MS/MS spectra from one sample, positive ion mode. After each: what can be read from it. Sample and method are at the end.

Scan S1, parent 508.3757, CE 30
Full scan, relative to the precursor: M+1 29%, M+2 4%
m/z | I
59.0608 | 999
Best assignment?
Ion formula C28H50N3O5+; adduct and structure open. Another ion of the same compound would help confirm this. Estimated probability 0.98. Retention 293 s.
Peak assignments: 59.0608 C2H7N2+

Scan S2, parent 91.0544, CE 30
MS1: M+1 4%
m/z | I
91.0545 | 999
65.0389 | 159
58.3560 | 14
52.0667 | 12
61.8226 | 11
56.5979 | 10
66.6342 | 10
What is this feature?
Ion formula C7H7+; adduct and structure open. This scan alone may not settle the call. Estimated probability 0.95. Retention 294 s.
Peak assignments: 65.0389 C5H5+ (loss of C2H2) | 91.0545 C7H7+ (precursor)

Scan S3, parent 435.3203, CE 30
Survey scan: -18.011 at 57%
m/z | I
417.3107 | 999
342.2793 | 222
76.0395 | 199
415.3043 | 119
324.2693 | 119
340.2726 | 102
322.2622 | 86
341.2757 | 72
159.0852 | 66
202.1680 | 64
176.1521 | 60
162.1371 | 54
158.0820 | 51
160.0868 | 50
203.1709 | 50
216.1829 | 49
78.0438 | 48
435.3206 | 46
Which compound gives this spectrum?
Precursor loses H2O to 417.3107. Small ions: 158.0820 C7H12NO3+, 76.0395 C2H6NO2+. Formula candidates: C23H44N2NaO4+, score 0.14. Retention 294 s.

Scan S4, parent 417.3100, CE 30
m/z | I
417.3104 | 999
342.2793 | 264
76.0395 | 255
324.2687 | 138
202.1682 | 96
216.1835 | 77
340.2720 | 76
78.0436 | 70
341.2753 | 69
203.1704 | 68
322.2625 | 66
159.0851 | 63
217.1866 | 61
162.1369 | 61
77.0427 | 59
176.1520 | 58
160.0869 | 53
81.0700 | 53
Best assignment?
Small ions: 160.0869 C9H10N3+, 81.0700 C6H9+, 76.0395 C2H6NO2+. Retention 295 s.

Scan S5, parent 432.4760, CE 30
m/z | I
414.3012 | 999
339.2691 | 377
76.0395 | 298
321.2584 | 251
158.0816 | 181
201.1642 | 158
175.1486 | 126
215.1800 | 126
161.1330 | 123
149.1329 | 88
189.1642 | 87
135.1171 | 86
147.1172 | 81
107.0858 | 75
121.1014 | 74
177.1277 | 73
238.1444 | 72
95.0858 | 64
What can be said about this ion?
Small ions: 161.1330 C12H17+, 158.0816 C7H12NO3+, 149.1329 C11H17+, 147.1172 C11H15+, 135.1171 C10H15+, 121.1014 C9H13+, 107.0858 C8H11+, 95.0858 C7H11+, 76.0395 C2H6NO2+. The spectrum may be mixed. Retention 295 s.

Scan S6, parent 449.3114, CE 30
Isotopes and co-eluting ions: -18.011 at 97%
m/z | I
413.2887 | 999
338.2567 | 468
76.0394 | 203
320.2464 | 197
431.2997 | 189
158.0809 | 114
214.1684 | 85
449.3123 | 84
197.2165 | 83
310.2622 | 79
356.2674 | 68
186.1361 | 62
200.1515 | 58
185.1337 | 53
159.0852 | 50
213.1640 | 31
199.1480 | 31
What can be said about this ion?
Best ion formula, uncertain: C26H42NO5+. The selected precursor is its M+1 isotope peak. Retention 297 s.

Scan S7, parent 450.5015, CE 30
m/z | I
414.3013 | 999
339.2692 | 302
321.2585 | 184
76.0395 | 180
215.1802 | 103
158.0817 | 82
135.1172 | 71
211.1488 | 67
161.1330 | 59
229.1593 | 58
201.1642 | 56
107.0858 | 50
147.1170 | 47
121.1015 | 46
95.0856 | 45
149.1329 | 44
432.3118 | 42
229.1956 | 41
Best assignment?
Small ions: 161.1330 C12H17+, 158.0817 C7H12NO3+, 135.1172 C10H15+, 107.0858 C8H11+, 76.0395 C2H6NO2+. The spectrum may be mixed. Retention 298 s.

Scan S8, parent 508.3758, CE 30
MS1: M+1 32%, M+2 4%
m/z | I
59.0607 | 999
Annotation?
Ion formula C28H50N3O5+; adduct and structure open. Another ion of the same compound would help confirm this. Estimated probability 0.97. Retention 300 s.
Peak assignments: 59.0607 C2H7N2+

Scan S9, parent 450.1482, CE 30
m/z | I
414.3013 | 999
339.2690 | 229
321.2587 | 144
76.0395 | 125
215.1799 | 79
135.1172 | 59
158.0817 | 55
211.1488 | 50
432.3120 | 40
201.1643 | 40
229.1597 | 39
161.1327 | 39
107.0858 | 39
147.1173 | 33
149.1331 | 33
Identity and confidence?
Small ions: 158.0817 C7H12NO3+, 135.1172 C10H15+, 76.0395 C2H6NO2+. Retention 301 s.

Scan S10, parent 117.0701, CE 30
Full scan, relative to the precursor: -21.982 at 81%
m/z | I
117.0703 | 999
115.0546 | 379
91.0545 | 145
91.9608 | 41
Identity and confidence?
Ion formula C9H9+; adduct and structure open. Retention 301 s.

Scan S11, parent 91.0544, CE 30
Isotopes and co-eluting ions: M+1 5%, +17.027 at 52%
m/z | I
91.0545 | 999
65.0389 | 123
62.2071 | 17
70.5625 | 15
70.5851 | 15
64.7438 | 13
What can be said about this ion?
Ion formula C7H7+; adduct and structure open. This scan alone may not settle the call. Estimated probability 0.95. Retention 301 s.
Peak assignments: 65.0389 C5H5+ (loss of C2H2) | 91.0545 C7H7+ (precursor)

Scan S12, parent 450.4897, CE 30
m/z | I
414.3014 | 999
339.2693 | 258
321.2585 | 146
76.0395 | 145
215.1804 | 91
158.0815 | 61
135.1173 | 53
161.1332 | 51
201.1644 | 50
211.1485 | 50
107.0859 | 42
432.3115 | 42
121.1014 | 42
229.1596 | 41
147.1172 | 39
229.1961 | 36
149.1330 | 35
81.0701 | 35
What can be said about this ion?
Small ions: 161.1332 C12H17+, 158.0815 C7H12NO3+, 135.1173 C10H15+, 76.0395 C2H6NO2+. The spectrum may be mixed. Retention 301 s.

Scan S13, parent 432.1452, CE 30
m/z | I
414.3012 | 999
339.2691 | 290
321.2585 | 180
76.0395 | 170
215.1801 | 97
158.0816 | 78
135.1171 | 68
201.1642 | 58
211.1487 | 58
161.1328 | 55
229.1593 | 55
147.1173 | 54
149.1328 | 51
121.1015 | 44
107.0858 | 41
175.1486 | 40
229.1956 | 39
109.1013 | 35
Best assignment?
Small ions: 161.1328 C12H17+, 158.0816 C7H12NO3+, 149.1328 C11H17+, 147.1173 C11H15+, 135.1171 C10H15+, 76.0395 C2H6NO2+. The spectrum may be mixed. Retention 301 s.

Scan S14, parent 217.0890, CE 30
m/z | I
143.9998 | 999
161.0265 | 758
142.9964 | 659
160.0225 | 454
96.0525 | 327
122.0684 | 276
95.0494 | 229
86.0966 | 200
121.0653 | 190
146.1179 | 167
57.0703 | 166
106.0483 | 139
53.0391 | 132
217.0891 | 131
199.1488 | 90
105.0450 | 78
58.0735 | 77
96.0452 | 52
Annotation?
Likely magnesium adduct ion: MgC4H16N3O4Na+. Estimated probability 0.55. Retention 302 s.

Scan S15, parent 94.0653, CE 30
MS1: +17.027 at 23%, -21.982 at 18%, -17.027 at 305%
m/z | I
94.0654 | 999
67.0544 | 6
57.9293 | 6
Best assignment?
Ion formula C6H8N+; adduct and structure open. This scan alone may not settle the call. Estimated probability 0.98. Retention 303 s.
Peak assignments: 67.0544 C5H7+ (loss of HCN) | 94.0654 C6H8N+ (precursor)

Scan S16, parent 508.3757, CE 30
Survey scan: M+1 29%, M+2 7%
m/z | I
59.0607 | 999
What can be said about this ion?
Best ion formula, uncertain: C28H50N3O5+. Another ion of the same compound would help confirm this. Estimated probability 0.76. Retention 304 s.
Peak assignments: 59.0607 C2H7N2+

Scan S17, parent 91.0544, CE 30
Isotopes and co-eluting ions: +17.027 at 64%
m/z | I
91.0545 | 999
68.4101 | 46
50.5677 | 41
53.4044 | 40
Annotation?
Best ion formula, uncertain: C7H7+. This scan alone may not settle the call. Retention 305 s.

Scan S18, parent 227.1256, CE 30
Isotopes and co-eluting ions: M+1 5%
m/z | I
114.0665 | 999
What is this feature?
Ion formula C8H15N6O2+; adduct and structure open. This scan alone may not settle the call. Estimated probability 0.97. Retention 305 s.
Peak assignments: 114.0665 C4H8N3O+

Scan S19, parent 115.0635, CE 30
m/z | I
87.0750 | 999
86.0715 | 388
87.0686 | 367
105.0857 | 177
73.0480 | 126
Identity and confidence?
Precursor loses CO to 87.0686. The spectrum may be mixed. Retention 306 s.

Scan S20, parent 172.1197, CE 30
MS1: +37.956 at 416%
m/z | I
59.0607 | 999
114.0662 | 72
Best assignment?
Best ion formula, uncertain: C6H14N5O+. Estimated probability 0.70. Retention 306 s.
Peak assignments: 59.0607 C2H7N2+ | 114.0662 C4H8N3O+ (loss of C2H6N2)

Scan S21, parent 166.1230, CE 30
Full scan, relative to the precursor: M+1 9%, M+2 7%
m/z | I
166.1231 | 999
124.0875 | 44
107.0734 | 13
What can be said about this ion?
Best ion formula, uncertain: C10H16NO+. This scan alone may not settle the call. Retention 307 s.

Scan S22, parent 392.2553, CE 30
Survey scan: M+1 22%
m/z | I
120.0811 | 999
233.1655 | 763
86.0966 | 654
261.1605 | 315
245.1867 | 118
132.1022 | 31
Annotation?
Tentatively Phe-Leu-Ile, CCC(C)C(NC(=O)C(CC(C)C)NC(=O)C(N)Cc1ccccc1)C(=O)O or a related isomer (C21H33N3O4, [M+H]+). Likely class: Polypeptides. Estimated probability 0.52. Retention 313 s.
Peak assignments: 86.0966 C5H12N+ | 120.0811 C8H10N+ | 233.1655 C14H21N2O+ | 245.1867 C12H25N2O3+ | 261.1605 C15H21N2O2+

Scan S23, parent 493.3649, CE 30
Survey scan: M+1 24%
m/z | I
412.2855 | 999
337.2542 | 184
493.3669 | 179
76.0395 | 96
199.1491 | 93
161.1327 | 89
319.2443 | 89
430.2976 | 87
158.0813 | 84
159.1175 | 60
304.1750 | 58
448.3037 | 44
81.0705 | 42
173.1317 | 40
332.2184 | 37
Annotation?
Formula candidates: C28H49N2O5+, score 0.55. If C28H49N2O5+: peaks explained: 412.2855 C26H38NO3+, 199.1491 C15H19+, 161.1327 C12H17+, 159.1175 C12H15+, 158.0813 C7H12NO3+, 81.0705 C6H9+, 76.0395 C2H6NO2+. Retention 314 s.

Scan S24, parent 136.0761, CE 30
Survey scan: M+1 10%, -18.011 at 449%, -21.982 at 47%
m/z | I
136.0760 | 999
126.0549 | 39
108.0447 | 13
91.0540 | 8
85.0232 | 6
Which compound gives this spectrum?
Ion formula C8H10NO+; adduct and structure open. Possibly formed in the source. Retention 315 s.

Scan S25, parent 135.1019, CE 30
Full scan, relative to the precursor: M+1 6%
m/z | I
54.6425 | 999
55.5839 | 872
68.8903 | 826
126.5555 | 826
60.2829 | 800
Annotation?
Ion formula C6H15O3+; adduct and structure open. This scan alone may not settle the call. Some main peaks are unassigned, so the spectrum may be mixed. Retention 316 s.

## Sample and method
Organism or sample type: Homo sapiens
Acquired on: Thermo Q Exactive Plus Orbitrap
Study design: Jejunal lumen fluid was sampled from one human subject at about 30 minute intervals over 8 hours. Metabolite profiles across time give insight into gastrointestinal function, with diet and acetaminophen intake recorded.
Time: time point 12
Method: HILIC, positive mode
Material: jejunum lumen supernatant
Sample metadata: factor: Time point 12
Dataset: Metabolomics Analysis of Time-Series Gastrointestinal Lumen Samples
